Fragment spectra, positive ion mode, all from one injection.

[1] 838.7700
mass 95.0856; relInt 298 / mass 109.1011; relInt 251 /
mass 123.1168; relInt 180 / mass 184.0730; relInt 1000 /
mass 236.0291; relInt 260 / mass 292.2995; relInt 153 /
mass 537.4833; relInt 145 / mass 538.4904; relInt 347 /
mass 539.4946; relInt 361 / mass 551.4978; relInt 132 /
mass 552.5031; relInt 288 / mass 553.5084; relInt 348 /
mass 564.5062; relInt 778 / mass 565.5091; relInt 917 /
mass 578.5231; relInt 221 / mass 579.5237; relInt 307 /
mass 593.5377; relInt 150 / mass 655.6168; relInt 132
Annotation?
Low-mass fragments fit 123.1168 C9H15+, 109.1011 C8H13+, 95.0856 C7H11+. Eluted at 4105 s.

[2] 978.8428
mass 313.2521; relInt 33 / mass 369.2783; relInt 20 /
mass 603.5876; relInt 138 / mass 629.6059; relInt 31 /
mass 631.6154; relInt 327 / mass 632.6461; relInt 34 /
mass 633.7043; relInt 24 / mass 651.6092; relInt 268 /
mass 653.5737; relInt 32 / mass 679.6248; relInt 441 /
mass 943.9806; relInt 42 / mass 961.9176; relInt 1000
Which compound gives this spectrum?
Ion formula probably C63H112NO6+. Estimated probability 0.73. Eluted at 4108 s.
Fragment ions: 603.5876 C44H75+; 631.6154 C46H79+; 651.6092 C45H79O2+; 679.6248 C43H83O5+

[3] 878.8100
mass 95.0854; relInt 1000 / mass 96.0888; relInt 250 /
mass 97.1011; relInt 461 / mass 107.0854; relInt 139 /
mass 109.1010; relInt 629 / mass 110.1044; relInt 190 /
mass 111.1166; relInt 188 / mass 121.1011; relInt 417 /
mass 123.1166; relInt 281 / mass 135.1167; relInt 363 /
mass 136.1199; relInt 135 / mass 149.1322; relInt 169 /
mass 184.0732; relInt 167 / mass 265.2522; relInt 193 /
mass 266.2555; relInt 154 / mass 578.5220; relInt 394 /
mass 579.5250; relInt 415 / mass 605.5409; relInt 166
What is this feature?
Ion formula probably C55H106NO6+. Eluted at 4120 s.

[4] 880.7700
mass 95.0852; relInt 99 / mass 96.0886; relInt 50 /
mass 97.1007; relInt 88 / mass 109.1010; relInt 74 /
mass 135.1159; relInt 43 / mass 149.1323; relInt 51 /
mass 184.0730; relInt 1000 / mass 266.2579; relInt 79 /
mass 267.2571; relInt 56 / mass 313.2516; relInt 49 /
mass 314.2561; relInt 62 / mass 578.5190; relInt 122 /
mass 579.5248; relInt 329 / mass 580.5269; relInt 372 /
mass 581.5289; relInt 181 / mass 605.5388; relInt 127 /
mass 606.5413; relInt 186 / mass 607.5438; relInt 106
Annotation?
Low-mass fragments fit 149.1323 C11H17+, 109.1010 C8H13+, 97.1007 C7H13+, 95.0852 C7H11+. Eluted at 4121 s.

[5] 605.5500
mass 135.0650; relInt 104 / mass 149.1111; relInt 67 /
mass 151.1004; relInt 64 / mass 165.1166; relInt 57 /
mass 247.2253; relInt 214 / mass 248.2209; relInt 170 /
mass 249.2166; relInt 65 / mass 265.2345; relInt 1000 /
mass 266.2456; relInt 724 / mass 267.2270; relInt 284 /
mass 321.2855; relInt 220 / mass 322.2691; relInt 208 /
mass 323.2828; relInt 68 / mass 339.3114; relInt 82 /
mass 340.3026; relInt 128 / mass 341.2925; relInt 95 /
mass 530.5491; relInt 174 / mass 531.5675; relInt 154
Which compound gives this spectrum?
Ion formula C39H73O4+; adduct and structure open. A better scan would help confirm this. Much of the strong signal is not assigned to this ion. Eluted at 4123 s.

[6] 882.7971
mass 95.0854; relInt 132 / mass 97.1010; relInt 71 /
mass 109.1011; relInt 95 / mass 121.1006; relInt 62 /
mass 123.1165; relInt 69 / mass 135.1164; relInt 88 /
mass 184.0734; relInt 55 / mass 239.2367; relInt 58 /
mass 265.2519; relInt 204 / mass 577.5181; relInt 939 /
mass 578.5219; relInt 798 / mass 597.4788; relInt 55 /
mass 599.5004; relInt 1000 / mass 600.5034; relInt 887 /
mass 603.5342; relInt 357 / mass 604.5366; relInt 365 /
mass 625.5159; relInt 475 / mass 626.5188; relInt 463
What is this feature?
Low-mass fragments fit 135.1164 C10H15+, 123.1165 C9H15+, 121.1006 C9H13+, 109.1011 C8H13+, 97.1010 C7H13+, 95.0854 C7H11+. Eluted at 4141 s.

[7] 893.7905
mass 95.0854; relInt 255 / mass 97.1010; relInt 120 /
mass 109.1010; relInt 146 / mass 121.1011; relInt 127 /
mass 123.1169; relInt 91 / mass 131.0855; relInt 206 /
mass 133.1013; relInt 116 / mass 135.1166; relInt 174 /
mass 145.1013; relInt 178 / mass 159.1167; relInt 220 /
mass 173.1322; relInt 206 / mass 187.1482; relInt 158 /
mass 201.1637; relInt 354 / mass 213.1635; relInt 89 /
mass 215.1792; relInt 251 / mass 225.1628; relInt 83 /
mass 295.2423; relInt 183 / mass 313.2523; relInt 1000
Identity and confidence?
Low-mass fragments fit 173.1322 C13H17+, 159.1167 C12H15+, 145.1013 C11H13+, 135.1166 C10H15+, 133.1013 C10H13+, 131.0855 C10H11+, 123.1169 C9H15+, 121.1011 C9H13+, 109.1010 C8H13+, 97.1010 C7H13+, 95.0854 C7H11+. Eluted at 4169 s.

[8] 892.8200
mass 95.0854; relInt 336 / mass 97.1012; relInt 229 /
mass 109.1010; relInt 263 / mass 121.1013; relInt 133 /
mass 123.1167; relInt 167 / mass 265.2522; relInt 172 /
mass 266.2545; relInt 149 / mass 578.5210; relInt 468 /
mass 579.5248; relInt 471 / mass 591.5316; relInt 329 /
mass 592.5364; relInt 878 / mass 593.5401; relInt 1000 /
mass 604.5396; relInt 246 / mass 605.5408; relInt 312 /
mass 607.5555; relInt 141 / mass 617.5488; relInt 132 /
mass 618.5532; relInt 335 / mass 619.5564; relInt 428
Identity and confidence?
Ion formula probably C56H108NO6+. Likely class: Glycerolipids. What was isolated is the M+2 isotope of that ion. Estimated probability 0.88. Eluted at 4170 s.

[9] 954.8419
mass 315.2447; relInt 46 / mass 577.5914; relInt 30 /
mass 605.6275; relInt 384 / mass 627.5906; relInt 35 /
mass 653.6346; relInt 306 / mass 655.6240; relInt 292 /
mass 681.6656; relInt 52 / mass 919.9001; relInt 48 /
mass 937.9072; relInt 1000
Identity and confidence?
Ion formula C61H112NO6+; adduct and structure open. A better scan would help confirm this. Much of the strong signal is not assigned to this ion. Eluted at 4177 s.

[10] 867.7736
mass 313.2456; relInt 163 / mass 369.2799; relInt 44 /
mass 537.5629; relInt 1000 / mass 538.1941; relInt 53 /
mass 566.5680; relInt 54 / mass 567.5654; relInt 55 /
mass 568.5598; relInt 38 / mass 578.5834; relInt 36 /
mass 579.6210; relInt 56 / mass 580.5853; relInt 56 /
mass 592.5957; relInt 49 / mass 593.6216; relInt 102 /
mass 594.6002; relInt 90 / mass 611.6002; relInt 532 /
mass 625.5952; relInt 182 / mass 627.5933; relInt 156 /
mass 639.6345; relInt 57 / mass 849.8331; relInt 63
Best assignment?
Ion formula probably C57H103O5+. A better scan would help confirm this. Eluted at 4182 s.

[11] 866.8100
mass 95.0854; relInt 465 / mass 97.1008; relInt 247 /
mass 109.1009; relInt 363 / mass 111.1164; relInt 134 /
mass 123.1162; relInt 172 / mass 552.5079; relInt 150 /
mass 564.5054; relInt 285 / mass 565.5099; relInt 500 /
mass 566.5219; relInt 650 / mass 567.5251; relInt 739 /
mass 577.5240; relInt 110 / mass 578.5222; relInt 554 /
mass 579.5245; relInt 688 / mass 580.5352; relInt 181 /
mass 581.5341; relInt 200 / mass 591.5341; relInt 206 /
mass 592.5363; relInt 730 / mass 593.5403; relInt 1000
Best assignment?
Low-mass fragments fit 123.1162 C9H15+, 111.1164 C8H15+, 109.1009 C8H13+, 97.1008 C7H13+, 95.0854 C7H11+. Eluted at 4195 s.

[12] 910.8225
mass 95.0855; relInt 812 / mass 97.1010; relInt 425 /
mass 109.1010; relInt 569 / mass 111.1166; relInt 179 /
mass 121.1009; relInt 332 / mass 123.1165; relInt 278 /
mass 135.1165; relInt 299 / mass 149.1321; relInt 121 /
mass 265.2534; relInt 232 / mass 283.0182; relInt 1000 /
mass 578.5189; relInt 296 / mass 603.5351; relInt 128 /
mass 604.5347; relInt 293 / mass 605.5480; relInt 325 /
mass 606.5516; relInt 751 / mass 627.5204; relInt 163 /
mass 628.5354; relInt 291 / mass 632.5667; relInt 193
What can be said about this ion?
Ion formula probably C59H108NO5+. A better scan would help confirm this. Estimated probability 0.76. Eluted at 4207 s.
Fragment ions: 95.0855 C7H11+; 97.1010 C7H13+; 109.1010 C8H13+; 111.1166 C8H15+; 121.1009 C9H13+; 123.1165 C9H15+; 135.1165 C10H15+; 149.1321 C11H17+; 265.2534 C18H33O+; 603.5351 C39H71O4+; 605.5480 C39H73O4+; 627.5204 C40H69NO4+•

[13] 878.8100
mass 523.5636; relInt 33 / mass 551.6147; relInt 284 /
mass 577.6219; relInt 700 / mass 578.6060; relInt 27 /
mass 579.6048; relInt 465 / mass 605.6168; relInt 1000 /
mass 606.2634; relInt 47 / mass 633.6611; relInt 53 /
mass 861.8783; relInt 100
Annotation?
Ion formula probably C55H108NO6+. Eluted at 4212 s.

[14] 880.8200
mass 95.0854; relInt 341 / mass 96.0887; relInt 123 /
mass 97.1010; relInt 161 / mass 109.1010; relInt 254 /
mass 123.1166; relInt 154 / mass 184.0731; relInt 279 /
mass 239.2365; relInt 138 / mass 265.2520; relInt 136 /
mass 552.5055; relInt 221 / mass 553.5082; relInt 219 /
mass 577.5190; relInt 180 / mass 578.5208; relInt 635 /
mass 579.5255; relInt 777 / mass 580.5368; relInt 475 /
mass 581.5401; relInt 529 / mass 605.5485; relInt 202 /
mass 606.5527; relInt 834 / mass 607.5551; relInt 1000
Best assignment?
Ion formula probably C55H108NO6+. What was isolated is the M+2 isotope of that ion. Estimated probability 0.53. Eluted at 4216 s.

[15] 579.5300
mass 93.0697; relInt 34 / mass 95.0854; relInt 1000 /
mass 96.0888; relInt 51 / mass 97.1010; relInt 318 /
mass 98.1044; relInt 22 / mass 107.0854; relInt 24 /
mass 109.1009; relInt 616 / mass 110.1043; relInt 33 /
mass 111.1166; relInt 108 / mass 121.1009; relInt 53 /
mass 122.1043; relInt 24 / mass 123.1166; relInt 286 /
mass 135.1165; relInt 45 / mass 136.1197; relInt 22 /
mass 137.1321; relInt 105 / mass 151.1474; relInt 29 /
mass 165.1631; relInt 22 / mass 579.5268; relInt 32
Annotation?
Ion formula probably C37H71O4+. Eluted at 4223 s.
Fragment ions: 95.0854 C7H11+; 97.1010 C7H13+; 109.1009 C8H13+; 111.1166 C8H15+; 121.1009 C9H13+; 123.1166 C9H15+; 135.1165 C10H15+; 137.1321 C10H17+

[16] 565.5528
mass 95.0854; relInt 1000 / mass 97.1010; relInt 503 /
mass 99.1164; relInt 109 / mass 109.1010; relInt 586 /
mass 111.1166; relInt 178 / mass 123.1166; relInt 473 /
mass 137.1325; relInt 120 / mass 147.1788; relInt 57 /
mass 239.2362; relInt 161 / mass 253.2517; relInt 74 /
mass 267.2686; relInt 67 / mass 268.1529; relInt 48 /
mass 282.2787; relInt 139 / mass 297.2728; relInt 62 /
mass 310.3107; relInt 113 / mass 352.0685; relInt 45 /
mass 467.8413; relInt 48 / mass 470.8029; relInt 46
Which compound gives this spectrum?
Ranked ion formulas (unconfirmed): C37H73O3+ (68% of fragment height). The first would be C37H72O3 as [M+H]+. Under C37H73O3+: main product ions: 267.2686 C18H35O+, 253.2517 C17H33O+, 239.2362 C16H31O+, 137.1325 C10H17+, 123.1166 C9H15+, 111.1166 C8H15+, 109.1010 C8H13+, 99.1164 C7H15+, 97.1010 C7H13+, 95.0854 C7H11+. Eluted at 4236 s.

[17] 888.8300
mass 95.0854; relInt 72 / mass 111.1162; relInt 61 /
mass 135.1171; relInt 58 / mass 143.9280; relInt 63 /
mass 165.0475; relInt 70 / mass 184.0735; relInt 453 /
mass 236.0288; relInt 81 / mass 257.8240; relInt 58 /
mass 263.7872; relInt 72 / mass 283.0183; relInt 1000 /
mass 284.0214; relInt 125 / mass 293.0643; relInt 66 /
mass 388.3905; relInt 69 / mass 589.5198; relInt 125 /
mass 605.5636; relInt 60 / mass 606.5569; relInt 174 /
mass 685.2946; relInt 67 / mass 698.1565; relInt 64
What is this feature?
Low-mass fragments fit 135.1171 C10H15+, 111.1162 C8H15+, 95.0854 C7H11+. Eluted at 4243 s.

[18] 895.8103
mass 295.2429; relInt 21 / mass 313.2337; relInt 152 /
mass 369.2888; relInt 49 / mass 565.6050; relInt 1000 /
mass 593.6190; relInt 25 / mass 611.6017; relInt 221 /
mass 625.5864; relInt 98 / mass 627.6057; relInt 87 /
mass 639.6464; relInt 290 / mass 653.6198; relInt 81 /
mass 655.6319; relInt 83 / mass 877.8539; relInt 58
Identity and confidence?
Ion formula C59H107O5+; adduct and structure open. A better scan would help confirm this. Much of the strong signal is not assigned to this ion. Eluted at 4254 s.

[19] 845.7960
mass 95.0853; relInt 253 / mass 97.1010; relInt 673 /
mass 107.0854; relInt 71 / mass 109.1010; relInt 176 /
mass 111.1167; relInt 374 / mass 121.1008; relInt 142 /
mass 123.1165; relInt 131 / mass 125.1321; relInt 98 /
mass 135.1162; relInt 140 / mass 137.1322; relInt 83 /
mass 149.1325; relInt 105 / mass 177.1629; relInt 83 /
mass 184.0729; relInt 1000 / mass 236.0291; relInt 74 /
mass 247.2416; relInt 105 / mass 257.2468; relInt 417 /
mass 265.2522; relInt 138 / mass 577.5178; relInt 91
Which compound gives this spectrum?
Low-mass fragments fit 149.1325 C11H17+, 137.1322 C10H17+, 135.1162 C10H15+, 125.1321 C9H17+, 123.1165 C9H15+, 121.1008 C9H13+, 111.1167 C8H15+, 109.1010 C8H13+, 107.0854 C8H11+, 97.1010 C7H13+, 95.0853 C7H11+. Eluted at 4256 s.

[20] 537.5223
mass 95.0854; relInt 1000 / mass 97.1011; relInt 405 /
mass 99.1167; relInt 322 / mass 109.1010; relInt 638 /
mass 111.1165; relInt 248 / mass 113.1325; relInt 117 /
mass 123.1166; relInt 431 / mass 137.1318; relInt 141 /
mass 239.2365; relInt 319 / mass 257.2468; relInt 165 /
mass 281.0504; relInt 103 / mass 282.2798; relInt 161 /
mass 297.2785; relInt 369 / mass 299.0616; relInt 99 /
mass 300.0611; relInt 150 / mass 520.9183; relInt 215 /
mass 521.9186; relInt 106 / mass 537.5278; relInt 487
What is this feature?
Ranked ion formulas (unconfirmed): C35H69O3+ (74% of fragment height). The first would be C35H68O3 as [M+H]+. Under C35H69O3+: fragment formulas: 297.2785 C19H37O2+, 257.2468 C16H33O2+, 239.2365 C16H31O+, 137.1318 C10H17+, 123.1166 C9H15+, 113.1325 C8H17+, 111.1165 C8H15+, 109.1010 C8H13+, 99.1167 C7H15+, 97.1011 C7H13+, 95.0854 C7H11+. Eluted at 4271 s.

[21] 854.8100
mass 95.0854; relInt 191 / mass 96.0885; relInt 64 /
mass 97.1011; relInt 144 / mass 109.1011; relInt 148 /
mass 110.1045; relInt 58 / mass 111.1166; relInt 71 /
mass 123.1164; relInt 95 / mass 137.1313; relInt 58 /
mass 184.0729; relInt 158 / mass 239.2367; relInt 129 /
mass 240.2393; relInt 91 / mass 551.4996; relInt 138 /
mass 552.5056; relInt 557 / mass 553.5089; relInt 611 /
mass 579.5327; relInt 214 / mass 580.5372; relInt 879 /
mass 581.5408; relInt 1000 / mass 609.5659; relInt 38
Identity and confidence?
Low-mass fragments fit 123.1164 C9H15+, 111.1166 C8H15+, 109.1011 C8H13+, 97.1011 C7H13+, 95.0854 C7H11+. Eluted at 4276 s.

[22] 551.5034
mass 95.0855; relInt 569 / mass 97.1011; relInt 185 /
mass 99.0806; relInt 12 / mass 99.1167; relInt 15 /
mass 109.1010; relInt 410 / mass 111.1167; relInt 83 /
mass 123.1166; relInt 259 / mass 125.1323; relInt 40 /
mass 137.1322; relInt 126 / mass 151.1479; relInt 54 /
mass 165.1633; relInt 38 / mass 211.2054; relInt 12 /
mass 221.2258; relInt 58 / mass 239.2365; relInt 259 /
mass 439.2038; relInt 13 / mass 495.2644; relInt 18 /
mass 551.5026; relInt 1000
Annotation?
Ion formula C35H67O4+; adduct and structure open. Likely class: Glycerolipids. Estimated probability 1.00. Eluted at 4280 s.
Fragment ions: 95.0855 C7H11+; 97.1011 C7H13+; 109.1010 C8H13+; 111.1167 C8H15+; 123.1166 C9H15+; 125.1323 C9H17+; 137.1322 C10H17+; 151.1479 C11H19+; 165.1633 C12H21+; 221.2258 C16H29+; 239.2365 C16H31O+; 551.5026 C35H67O4+ (precursor)

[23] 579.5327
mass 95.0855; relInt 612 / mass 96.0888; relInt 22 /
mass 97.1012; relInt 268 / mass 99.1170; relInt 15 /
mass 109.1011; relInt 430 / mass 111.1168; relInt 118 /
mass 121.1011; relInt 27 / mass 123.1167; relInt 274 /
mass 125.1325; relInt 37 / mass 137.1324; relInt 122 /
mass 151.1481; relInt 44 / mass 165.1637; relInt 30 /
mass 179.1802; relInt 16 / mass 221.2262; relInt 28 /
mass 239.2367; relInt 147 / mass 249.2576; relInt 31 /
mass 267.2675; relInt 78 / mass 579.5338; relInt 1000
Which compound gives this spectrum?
Ion formula probably C37H71O4+. Eluted at 4285 s.
Fragment ions: 95.0855 C7H11+; 97.1012 C7H13+; 109.1011 C8H13+; 111.1168 C8H15+; 121.1011 C9H13+; 123.1167 C9H15+; 125.1325 C9H17+; 137.1324 C10H17+; 151.1481 C11H19+; 165.1637 C12H21+; 221.2262 C16H29+; 239.2367 C16H31O+; 249.2576 C18H33+; 267.2675 C18H35O+; 579.5338 C37H71O4+ (precursor)

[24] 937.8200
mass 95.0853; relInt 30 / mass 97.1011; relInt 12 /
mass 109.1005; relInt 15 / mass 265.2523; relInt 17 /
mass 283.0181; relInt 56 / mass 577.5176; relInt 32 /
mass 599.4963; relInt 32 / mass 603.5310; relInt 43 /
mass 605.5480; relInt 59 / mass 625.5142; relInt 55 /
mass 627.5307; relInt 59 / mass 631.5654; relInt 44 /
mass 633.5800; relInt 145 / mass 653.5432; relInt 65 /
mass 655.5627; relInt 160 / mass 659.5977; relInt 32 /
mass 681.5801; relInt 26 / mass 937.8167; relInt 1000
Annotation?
Likely formula C59H110O6 ([M+Na]+, ion C59H110NaO6+). Likely class: Glycerolipids. Estimated probability 0.87. Eluted at 4290 s.
Fragment ions: 95.0853 C7H11+; 97.1011 C7H13+; 109.1005 C8H13+; 265.2523 C18H33O+; 625.5142 C39H70NaO4+; 681.5801 C43H78NaO4+; 937.8167 C59H110NaO6+ (precursor)

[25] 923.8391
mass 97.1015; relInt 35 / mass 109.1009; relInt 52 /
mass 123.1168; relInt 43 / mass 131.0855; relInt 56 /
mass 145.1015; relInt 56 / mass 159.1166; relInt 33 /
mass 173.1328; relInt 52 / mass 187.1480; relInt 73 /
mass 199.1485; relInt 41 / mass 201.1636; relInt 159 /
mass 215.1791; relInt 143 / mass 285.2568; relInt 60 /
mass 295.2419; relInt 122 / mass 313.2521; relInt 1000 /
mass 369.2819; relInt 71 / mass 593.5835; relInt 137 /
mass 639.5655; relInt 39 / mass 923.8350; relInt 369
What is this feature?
Ion formula probably C61H111O5+. Eluted at 4339 s.
Fragment ions: 109.1009 C8H13+; 123.1168 C9H15+; 131.0855 C10H11+; 145.1015 C11H13+; 173.1328 C13H17+; 187.1480 C14H19+; 199.1485 C15H19+; 201.1636 C15H21+; 215.1791 C16H23+; 285.2568 C21H33+; 295.2419 C22H31+; 313.2521 C22H33O+; 593.5835 C39H77O3+; 923.8350 C61H111O5+ (precursor)

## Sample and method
Source: Homo sapiens
Mass spectrometer: LTQ Orbitrap Velos
Preparation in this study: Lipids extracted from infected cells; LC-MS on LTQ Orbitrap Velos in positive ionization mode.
Treatment: mock infection
Method: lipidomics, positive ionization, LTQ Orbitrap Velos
Time: 60 h post-infection
Strain: 2B4
Dose: MOI 5
Material: cells
Data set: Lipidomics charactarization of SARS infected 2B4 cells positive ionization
